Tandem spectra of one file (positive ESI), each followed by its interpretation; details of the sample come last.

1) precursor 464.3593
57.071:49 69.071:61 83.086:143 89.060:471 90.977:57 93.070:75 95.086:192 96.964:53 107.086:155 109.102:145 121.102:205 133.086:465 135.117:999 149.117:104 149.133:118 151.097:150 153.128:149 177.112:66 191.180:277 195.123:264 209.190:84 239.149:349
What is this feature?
Tentative formulas, best first: C24H50NO7+ 0.87. Top candidate: [M+NH4]+ of C24H46O7. Assuming C24H50NO7+: fragment formulas: 209.190 C14H25O+, 195.123 C8H19O5+, 191.180 C14H23+, 153.128 C10H17O+, 151.097 C6H15O4+, 109.102 C8H13+, 107.086 C8H11+, 95.086 C7H11+, 93.070 C7H9+, 83.086 C6H11+, 69.071 C5H9+, 57.071 C4H9+. RT = 33.9 min Collision energy 27.5.

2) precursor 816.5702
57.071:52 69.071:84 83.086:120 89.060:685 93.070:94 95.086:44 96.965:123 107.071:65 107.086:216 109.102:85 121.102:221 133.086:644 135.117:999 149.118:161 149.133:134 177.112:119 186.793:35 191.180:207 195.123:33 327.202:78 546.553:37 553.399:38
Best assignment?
Ion formula probably C40H82NO15+. The call may need more than this one scan. (p = 0.83). RT = 33.8 min Collision energy 27.5.
Chance of each structure for C40H78O15 [M+NH4]+: CCCCCCCC(=O)OCCOCCOCCOCCOCCOCCOCCOCCOCCOCCOCCOCCOC(=O)CCCCCCC (31%) | CCCCCCCCCC(=O)OCCOCCOCCOCCOCCOCCOCCOCCOCCOCCOCCOCCOC(=O)CCCCC (8%) | CCCCC(CC)C(=O)OCCOCCOCCOCCOCCOCCOCCOCCOCCOCCOCCOCCOC(=O)C(CC)CCCC (8%) | CCCCCCCC(=O)OCCOCCOCCOCCOCCOCCOCCOCCOCCOCCOCCOCCOC(=O)C(CC)CCCC (6%) | not listed (47%)
Fragment ions: 57.071 = C4H9+ | 69.071 = C5H9+ | 83.086 = C6H11+ | 89.060 = C4H9O2+ | 93.070 = C7H9+ | 95.086 = C7H11+ | 107.071 = C4H11O3+ | 107.086 = C8H11+ | 109.102 = C8H13+ | 133.086 = C6H13O3+ | 177.112 = C8H17O4+ | 191.180 = C14H23+ | 327.202 = C14H31O8+

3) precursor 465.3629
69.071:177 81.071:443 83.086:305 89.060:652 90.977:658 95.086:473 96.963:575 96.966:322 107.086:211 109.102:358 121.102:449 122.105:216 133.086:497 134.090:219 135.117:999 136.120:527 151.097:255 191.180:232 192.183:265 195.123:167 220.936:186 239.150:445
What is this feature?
By mass alone: 133.086 C6H13O3+, 109.102 C8H13+, 107.086 C8H11+, 95.086 C7H11+, 89.060 C4H9O2+, 83.086 C6H11+, 81.071 C6H9+, 69.071 C5H9+. Possible markers: 133.086 (polyethylene glycol unit), 89.060 (polyethylene glycol unit). RT = 33.8 min Collision energy 27.5.

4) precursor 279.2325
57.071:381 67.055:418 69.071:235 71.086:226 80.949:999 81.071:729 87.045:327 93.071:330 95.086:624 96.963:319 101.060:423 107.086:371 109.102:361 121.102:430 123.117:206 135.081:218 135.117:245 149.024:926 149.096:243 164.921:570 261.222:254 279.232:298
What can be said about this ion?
Ion formula C18H31O2+; adduct and structure open. (p = 1.00). RT = 33.8 min Collision energy 27.5.
Fragment ions: 57.071 = C4H9+ | 67.055 = C5H7+ | 69.071 = C5H9+ | 71.086 = C5H11+ | 81.071 = C6H9+ loss of C12H22O2 | 87.045 = C4H7O2+ loss of C14H24 | 93.071 = C7H9+ loss of C11H22O2 | 95.086 = C7H11+ loss of C11H20O2 | 101.060 = C5H9O2+ loss of C13H22 | 107.086 = C8H11+ loss of C10H20O2 | 109.102 = C8H13+ loss of C10H18O2 | 135.081 = C9H11O+ loss of C9H20O | 149.096 = C10H13O+ loss of C8H18O | 261.222 = C18H29O+ loss of H2O | 279.232 = C18H31O2+ precursor

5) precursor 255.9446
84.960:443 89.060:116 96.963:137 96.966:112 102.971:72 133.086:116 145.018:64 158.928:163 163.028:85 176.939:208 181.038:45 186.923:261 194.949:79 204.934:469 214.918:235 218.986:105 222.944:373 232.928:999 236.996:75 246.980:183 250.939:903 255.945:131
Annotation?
Reads as inorganic or metal-containing ion. (p = 0.80). RT = 33.9 min Collision energy 27.5.

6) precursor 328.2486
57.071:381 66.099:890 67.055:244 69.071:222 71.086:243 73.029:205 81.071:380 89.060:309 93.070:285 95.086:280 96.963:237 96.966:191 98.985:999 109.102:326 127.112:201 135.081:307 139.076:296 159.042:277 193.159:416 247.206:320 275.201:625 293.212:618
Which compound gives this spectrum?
C18H34NO4+; most likely C18H30O4 as [M+NH4]+. No structure assigned. (p = 0.96). RT = 33.9 min Collision energy 27.5.
Fragment ions: 57.071 = C4H9+ | 67.055 = C5H7+ | 69.071 = C5H9+ | 71.086 = C5H11+ | 73.029 = C3H5O2+ | 81.071 = C6H9+ | 93.070 = C7H9+ | 95.086 = C7H11+ | 109.102 = C8H13+ | 127.112 = C8H15O+ | 135.081 = C9H11O+ loss of C9H23NO3 | 139.076 = C8H11O2+ loss of C10H23NO2 | 193.159 = C13H21O+ loss of C5H13NO3 | 247.206 = C17H27O+ loss of CH7NO3 | 275.201 = C18H27O2+ loss of 2 H2O + NH3 | 293.212 = C18H29O3+ loss of H2O + NH3

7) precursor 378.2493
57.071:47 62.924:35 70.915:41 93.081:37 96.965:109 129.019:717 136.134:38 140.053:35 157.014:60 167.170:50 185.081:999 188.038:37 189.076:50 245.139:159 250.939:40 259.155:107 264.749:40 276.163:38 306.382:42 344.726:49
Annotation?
Likely Tributyl citrate, CCCCOC(=O)CC(O)(CC(=O)OCCCC)C(=O)OCCCC (C18H32O7, [M+NH4]+). Likely class: Carboxylic acids and derivatives. (p = 0.71). RT = 33.9 min Collision energy 27.5.
Chance of each structure for C18H32O7 [M+NH4]+: Tributyl citrate, CCCCOC(=O)CC(O)(CC(=O)OCCCC)C(=O)OCCCC (71%) | tris(2-methylpropyl) 2-hydroxypropane-1,2,3-tricarboxylate, CC(C)COC(=O)CC(O)(CC(=O)OCC(C)C)C(=O)OCC(C)C (5%) | dibutyl 2-(1-butylperoxyethenyl)-2-hydroxybutanedioate, C=C(OOCCCC)C(O)(CC(=O)OCCCC)C(=O)OCCCC (3%) | not listed (21%)
Fragment ions: 57.071 = C4H9+ (piece *CCCC) | 129.019 = C5H5O4+ | 157.014 = C6H5O5+ | 185.081 = C9H13O4+ loss of C9H23NO3 | 189.076 = C8H13O5+ loss of C10H23NO2 | 245.139 = C12H21O5+ (piece *C(O)(CC(=O)OCCCC)C(=O)OCCCC) | 259.155 = C13H23O5+ loss of C5H13NO2

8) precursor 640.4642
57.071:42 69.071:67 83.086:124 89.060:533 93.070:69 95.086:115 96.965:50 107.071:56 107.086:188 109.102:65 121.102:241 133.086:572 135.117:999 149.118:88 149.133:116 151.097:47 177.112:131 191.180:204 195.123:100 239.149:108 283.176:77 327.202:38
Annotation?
Ion formula probably C32H66NO11+. The call may need more than this one scan. (p = 0.79). RT = 33.9 min Collision energy 27.5.
Fragment ions: 57.071 = C4H9+ | 69.071 = C5H9+ | 83.086 = C6H11+ | 89.060 = C4H9O2+ | 93.070 = C7H9+ | 95.086 = C7H11+ | 107.071 = C4H11O3+ | 107.086 = C8H11+ | 109.102 = C8H13+ | 133.086 = C6H13O3+ | 151.097 = C6H15O4+ | 177.112 = C8H17O4+ | 191.180 = C14H23+ | 195.123 = C8H19O5+ | 239.149 = C10H23O6+ | 283.176 = C12H27O7+

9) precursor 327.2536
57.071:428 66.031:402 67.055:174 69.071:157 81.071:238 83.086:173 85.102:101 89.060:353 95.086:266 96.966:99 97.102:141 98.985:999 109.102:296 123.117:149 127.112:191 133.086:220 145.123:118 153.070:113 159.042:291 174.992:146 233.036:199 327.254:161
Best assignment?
Ion formula probably C19H35O4+. May be an in-source fragment. (p = 0.89) The spectrum may be mixed. RT = 33.8 min Collision energy 27.5.
Fragment ions: 57.071 = C4H9+ | 67.055 = C5H7+ | 69.071 = C5H9+ | 81.071 = C6H9+ | 83.086 = C6H11+ | 85.102 = C6H13+ | 95.086 = C7H11+ | 97.102 = C7H13+ | 109.102 = C8H13+ | 127.112 = C8H15O+ | 145.123 = C8H17O2+ loss of C11H18O2 | 327.254 = C19H35O4+ precursor

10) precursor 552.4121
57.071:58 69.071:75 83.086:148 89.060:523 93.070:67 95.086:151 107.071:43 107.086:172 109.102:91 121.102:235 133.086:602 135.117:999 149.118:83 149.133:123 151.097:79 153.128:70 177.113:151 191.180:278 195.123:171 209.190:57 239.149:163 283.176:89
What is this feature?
Ion formula probably C28H58NO9+. (p = 0.64). RT = 33.8 min Collision energy 27.5.
Fragment ions: 57.071 = C4H9+ | 69.071 = C5H9+ | 83.086 = C6H11+ | 89.060 = C4H9O2+ | 93.070 = C7H9+ | 95.086 = C7H11+ | 107.071 = C4H11O3+ | 107.086 = C8H11+ | 109.102 = C8H13+ | 133.086 = C6H13O3+ | 151.097 = C6H15O4+ | 153.128 = C10H17O+ | 177.113 = C8H17O4+ | 191.180 = C14H23+ | 195.123 = C8H19O5+ | 209.190 = C14H25O+ | 239.149 = C10H23O6+ | 283.176 = C12H27O7+

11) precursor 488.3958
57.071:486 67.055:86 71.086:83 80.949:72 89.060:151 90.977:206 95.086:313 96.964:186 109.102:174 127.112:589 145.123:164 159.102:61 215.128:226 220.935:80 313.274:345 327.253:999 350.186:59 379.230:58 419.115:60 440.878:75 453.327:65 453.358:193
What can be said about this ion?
Ion formula C27H54NO6+; adduct and structure open. Likely class: Glycerolipids. (p = 1.00). RT = 33.9 min Collision energy 27.5.
Fragment ions: 57.071 = C4H9+ | 67.055 = C5H7+ | 71.086 = C5H11+ | 95.086 = C7H11+ | 109.102 = C8H13+ | 127.112 = C8H15O+ | 145.123 = C8H17O2+ | 159.102 = C8H15O3+ | 215.128 = C11H19O4+ | 453.358 = C27H49O5+ loss of H2O + NH3

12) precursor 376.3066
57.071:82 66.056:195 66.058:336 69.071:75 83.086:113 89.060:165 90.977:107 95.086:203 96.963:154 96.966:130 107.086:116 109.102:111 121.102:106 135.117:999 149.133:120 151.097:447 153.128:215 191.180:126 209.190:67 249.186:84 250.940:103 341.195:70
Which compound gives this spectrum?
C20H42NO5+; most likely C20H38O5 as [M+NH4]+. No structure assigned. (p = 0.81). RT = 33.8 min Collision energy 27.5.
Fragment ions: 57.071 = C4H9+ | 69.071 = C5H9+ | 83.086 = C6H11+ | 95.086 = C7H11+ | 107.086 = C8H11+ | 109.102 = C8H13+ | 151.097 = C6H15O4+ | 153.128 = C10H17O+ | 191.180 = C14H23+ loss of C6H19NO5

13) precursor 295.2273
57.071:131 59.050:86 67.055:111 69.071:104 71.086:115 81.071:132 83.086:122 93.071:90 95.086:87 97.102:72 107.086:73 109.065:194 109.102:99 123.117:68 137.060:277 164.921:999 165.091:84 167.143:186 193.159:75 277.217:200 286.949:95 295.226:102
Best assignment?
C18H31O3+; most likely C18H30O3 as [M+H]+. No structure assigned. (p = 0.77). RT = 33.9 min Collision energy 27.5.
Fragment ions: 57.071 = C4H9+ | 59.050 = C3H7O+ | 67.055 = C5H7+ | 69.071 = C5H9+ | 71.086 = C5H11+ | 81.071 = C6H9+ | 83.086 = C6H11+ | 93.071 = C7H9+ | 95.086 = C7H11+ | 97.102 = C7H13+ loss of C11H18O3 | 107.086 = C8H11+ loss of C10H20O3 | 109.065 = C7H9O+ loss of C11H22O2 | 109.102 = C8H13+ loss of C10H18O3 | 137.060 = C8H9O2+ loss of C10H22O | 165.091 = C10H13O2+ loss of C8H18O | 167.143 = C11H19O+ loss of C7H12O2 | 193.159 = C13H21O+ loss of C5H10O2 | 277.217 = C18H29O2+ loss of H2O | 295.226 = C18H31O3+ precursor

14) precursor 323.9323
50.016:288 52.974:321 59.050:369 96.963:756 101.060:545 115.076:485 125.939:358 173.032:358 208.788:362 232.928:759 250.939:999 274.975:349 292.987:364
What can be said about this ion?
Reads as inorganic or metal-containing ion. (p = 0.80). RT = 33.8 min Collision energy 27.5.

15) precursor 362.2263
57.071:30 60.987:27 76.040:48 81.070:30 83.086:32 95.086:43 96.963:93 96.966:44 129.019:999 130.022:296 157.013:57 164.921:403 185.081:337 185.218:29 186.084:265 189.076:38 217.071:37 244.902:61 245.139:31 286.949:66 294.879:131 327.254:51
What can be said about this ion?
Likely Tributyl citrate, CCCCOC(=O)CC(O)(CC(=O)OCCCC)C(=O)OCCCC (C18H32O7, [M+H]+). Likely class: Carboxylic acids and derivatives. The selected precursor is its M+1 isotope peak. (p = 0.77). RT = 33.9 min Collision energy 27.5.

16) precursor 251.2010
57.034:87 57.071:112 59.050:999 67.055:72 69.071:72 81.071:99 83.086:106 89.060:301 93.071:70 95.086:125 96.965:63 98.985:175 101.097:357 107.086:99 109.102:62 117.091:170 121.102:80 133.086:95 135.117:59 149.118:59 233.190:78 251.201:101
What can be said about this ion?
C16H27O2+; most likely C16H26O2 as [M+H]+. No structure assigned. (p = 0.78) The spectrum may be mixed. RT = 33.8 min Collision energy 27.5.
Fragment ions: 57.034 = C3H5O+ loss of C13H22O | 57.071 = C4H9+ loss of C12H18O2 | 59.050 = C3H7O+ loss of C13H20O | 67.055 = C5H7+ loss of C11H20O2 | 69.071 = C5H9+ loss of C11H18O2 | 81.071 = C6H9+ loss of C10H18O2 | 83.086 = C6H11+ loss of C10H16O2 | 93.071 = C7H9+ loss of C9H18O2 | 95.086 = C7H11+ loss of C9H16O2 | 101.097 = C6H13O+ loss of C10H14O | 107.086 = C8H11+ loss of C8H16O2 | 109.102 = C8H13+ loss of C8H14O2 | 117.091 = C6H13O2+ loss of C10H14 | 233.190 = C16H25O+ loss of H2O | 251.201 = C16H27O2+ precursor

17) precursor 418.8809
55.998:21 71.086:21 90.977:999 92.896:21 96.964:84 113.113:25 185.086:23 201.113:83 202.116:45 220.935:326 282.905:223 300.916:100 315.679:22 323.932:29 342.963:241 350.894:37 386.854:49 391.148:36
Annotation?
Reads as inorganic or metal-containing ion. (p = 0.80). RT = 33.8 min Collision energy 27.5.

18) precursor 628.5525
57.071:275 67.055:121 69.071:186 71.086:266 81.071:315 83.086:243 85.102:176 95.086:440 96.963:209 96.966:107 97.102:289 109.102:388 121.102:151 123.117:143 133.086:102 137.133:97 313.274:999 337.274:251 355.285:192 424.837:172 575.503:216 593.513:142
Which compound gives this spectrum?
Ion formula probably C37H74NO6+. RT = 33.9 min Collision energy 27.5.
Fragment ions: 57.071 = C4H9+ | 67.055 = C5H7+ | 69.071 = C5H9+ | 71.086 = C5H11+ | 81.071 = C6H9+ | 83.086 = C6H11+ | 85.102 = C6H13+ | 95.086 = C7H11+ | 97.102 = C7H13+ | 109.102 = C8H13+ | 137.133 = C10H17+ | 313.274 = C19H37O3+ | 337.274 = C21H37O3+ | 355.285 = C21H39O4+

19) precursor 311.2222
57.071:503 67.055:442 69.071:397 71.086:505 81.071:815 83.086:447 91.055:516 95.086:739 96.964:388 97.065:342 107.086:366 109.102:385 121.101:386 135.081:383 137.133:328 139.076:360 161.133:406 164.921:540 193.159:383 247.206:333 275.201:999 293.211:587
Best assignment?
Ion formula C18H31O4+; adduct and structure open. (p = 1.00). RT = 33.9 min Collision energy 27.5.
Fragment ions: 57.071 = C4H9+ | 67.055 = C5H7+ | 69.071 = C5H9+ | 71.086 = C5H11+ | 81.071 = C6H9+ | 83.086 = C6H11+ | 91.055 = C7H7+ | 95.086 = C7H11+ | 97.065 = C6H9O+ | 107.086 = C8H11+ | 109.102 = C8H13+ | 135.081 = C9H11O+ loss of C9H20O3 | 137.133 = C10H17+ loss of C8H14O4 | 139.076 = C8H11O2+ loss of C10H20O2 | 161.133 = C12H17+ loss of C6H14O4 | 193.159 = C13H21O+ loss of C5H10O3

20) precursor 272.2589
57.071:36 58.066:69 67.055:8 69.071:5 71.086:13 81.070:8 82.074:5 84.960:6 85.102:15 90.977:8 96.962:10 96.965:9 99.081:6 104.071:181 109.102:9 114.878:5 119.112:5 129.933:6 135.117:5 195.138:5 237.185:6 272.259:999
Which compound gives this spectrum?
Tentatively 2-(Dodecyldimethylammonio)acetate, CCCCCCCCCCCC[N+](C)(C)CC(=O)[O-] or a related isomer (C16H33NO2, [M+H]+). Likely class: Carboxylic acids and derivatives. (p = 0.67). RT = 33.9 min Collision energy 27.5.
Chance of each structure for C16H33NO2 [M+H]+: 2-(Dodecyldimethylammonio)acetate, CCCCCCCCCCCC[N+](C)(C)CC(=O)[O-] (67%) | not listed (33%)
Fragment ions: 57.071 = C4H9+ | 58.066 = C3H8N+ | 67.055 = C5H7+ | 71.086 = C5H11+ | 81.070 = C6H9+ loss of C10H25NO2 | 85.102 = C6H13+ loss of C10H21NO2 | 104.071 = C4H10NO2+ loss of C12H24 | 109.102 = C8H13+ loss of C8H21NO2 | 272.259 = C16H34NO2+ precursor

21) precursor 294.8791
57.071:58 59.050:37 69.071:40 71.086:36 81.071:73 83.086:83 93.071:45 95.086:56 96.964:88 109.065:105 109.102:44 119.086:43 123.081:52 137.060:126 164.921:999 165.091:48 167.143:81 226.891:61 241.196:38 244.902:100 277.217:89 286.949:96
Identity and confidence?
By mass alone: 83.086 C6H11+, 81.071 C6H9+, 57.071 C4H9+. The spectrum may be mixed. RT = 33.8 min Collision energy 27.5.

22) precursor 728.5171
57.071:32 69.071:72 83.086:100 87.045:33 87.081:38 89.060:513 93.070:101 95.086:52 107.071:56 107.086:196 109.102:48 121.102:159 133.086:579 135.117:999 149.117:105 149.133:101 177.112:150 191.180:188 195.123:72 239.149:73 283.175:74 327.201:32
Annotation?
Ion formula probably C36H74NO13+. The call may need more than this one scan. (p = 0.81). RT = 33.9 min Collision energy 27.5.
Chance of each structure for C36H70O13 [M+NH4]+: CCCCCCCCCC(=O)OCCOCCOCCOCCOCCOCCOCCOCCOCCOCCOC(=O)CCCCC (12%) | CCCCC(CC)C(=O)OCCOCCOCCOCCOCCOCCOCCOCCOCCOCCOC(=O)C(CC)CCCC (8%) | CCCCCCCC(=O)OCCOCCOCCOCCOCCOCCOCCOCCOCCOCCOC(=O)C(CC)CCCC (4%) | not listed (76%)
Fragment ions: 69.071 = C5H9+ | 83.086 = C6H11+ | 89.060 = C4H9O2+ | 93.070 = C7H9+ | 95.086 = C7H11+ | 107.071 = C4H11O3+ | 107.086 = C8H11+ | 109.102 = C8H13+ | 133.086 = C6H13O3+ | 177.112 = C8H17O4+ | 191.180 = C14H23+ | 195.123 = C8H19O5+ | 239.149 = C10H23O6+

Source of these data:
Source: Homo sapiens
Instrument: Thermo Q Exactive Orbitrap
Preparation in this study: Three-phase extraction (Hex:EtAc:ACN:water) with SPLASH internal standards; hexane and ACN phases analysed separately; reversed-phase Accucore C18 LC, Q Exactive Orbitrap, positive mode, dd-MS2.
This injection: material: adipose tissue; extract: hexane phase (neutral lipids); clinical group: healthy; extraction phase: HEX; chromatography: Reversed phase; Thermo Accucore C18 (150 x 2.1mm,2.6um)
Study: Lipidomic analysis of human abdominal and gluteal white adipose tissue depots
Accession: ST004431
